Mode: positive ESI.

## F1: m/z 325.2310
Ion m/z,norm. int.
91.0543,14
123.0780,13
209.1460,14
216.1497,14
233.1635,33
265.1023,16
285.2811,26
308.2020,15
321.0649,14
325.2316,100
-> By mass alone: 91.0543 C7H7+. Possible markers: 91.0543 (benzyl or tropylium). Elutes at 232 s.

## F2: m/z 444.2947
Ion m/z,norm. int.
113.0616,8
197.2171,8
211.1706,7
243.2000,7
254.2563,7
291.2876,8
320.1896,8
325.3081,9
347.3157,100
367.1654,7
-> Ion formula probably C20H46NO7S+. Another ion of the same compound would help confirm this. (p = 0.70). Elutes at 404 s.
Peaks: 347.3157 C20H43O4+ (H3NO3S lost) | 211.1706 C13H23O2+

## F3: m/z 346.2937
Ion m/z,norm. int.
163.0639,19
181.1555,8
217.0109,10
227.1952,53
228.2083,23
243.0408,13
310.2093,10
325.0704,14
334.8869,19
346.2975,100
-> Ion formula probably C19H40NO4+. This scan alone may not settle the call. Elutes at 300 s.

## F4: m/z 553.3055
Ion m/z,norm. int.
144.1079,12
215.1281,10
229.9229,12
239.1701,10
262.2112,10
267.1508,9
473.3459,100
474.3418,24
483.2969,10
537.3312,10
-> C24H50NaO10S+; most likely C24H50O10S as [M+Na]+. No structure assigned. This scan alone may not settle the call. (p = 0.72). Elutes at 370 s.
Peaks: 483.2969 C23H47O8S+ (CH3NaO2 lost) | 473.3459 C24H50NaO7+ (SO3 lost) | 215.1281 C11H19O4+
Chance of each structure for C24H50O10S [M+Na]+: CCCCCCCCCCCCOCCOCCOCCOCCOCCOCCOS(=O)(=O)O 0.37 | something else 0.63

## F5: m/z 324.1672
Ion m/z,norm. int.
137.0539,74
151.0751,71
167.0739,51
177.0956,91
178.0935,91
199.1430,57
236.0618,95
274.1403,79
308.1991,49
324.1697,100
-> Ion formula probably C21H23O3+. The selected precursor is its M+1 isotope peak. Elutes at 321 s.

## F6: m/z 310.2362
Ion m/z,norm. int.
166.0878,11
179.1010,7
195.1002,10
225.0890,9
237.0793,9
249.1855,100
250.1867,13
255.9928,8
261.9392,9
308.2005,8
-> Formula candidates: C18H32NO3+ (26% of fragment height). Elutes at 242 s.

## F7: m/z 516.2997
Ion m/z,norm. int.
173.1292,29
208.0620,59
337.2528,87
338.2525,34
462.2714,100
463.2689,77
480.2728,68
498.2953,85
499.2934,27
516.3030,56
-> The ion is C26H46NO7S+. This scan alone may not settle the call. Elutes at 245 s.

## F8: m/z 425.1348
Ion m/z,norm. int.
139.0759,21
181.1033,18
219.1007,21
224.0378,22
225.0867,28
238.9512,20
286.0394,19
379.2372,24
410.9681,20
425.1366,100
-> The ion is C22H26KO6+. Another ion of the same compound would help confirm this. Elutes at 291 s.

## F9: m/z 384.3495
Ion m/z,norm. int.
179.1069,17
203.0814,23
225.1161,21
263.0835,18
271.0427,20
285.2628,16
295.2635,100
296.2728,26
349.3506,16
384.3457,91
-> Formula candidates: C23H46NO3+ (39% of fragment height). Elutes at 362 s.

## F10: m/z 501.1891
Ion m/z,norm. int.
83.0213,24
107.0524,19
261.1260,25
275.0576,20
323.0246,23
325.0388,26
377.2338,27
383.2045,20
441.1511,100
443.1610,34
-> Ion formula probably C25H34KO8+. Another ion of the same compound would help confirm this. Some main peaks are unassigned, so the spectrum may be mixed. Elutes at 227 s.

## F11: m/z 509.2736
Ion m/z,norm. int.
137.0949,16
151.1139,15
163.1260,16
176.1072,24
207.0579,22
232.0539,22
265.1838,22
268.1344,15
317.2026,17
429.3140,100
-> Ion formula probably C22H46NaO9S+. This scan alone may not settle the call. Some main peaks are unassigned, so the spectrum may be mixed. Elutes at 368 s.

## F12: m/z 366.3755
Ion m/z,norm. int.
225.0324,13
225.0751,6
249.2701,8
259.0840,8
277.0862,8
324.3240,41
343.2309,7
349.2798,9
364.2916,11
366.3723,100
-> Ion formula probably C24H48NO+. This scan alone may not settle the call. Elutes at 380 s.

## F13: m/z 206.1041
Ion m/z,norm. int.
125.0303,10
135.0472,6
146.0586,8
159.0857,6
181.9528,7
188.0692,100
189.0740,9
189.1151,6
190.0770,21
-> No annotation. Elutes at 77 s.

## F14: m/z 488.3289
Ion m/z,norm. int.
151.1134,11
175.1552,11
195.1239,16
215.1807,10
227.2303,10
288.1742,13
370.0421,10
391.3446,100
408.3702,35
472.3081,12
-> Ion formula probably C22H50NO8S+. This scan alone may not settle the call. Elutes at 406 s.

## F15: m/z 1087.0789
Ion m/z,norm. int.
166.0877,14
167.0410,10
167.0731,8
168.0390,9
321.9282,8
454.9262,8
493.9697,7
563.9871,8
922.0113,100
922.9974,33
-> By mass alone: 168.0390 C6H6N3O3+. Elutes at 51 s.

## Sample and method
Source: Homo sapiens
Acquired on: maXis
Preparation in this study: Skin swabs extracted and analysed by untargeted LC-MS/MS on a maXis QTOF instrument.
Clinical group: healthy
Material: skin swab
Data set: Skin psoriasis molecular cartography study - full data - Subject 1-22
Tags: Skin, Psoriasis
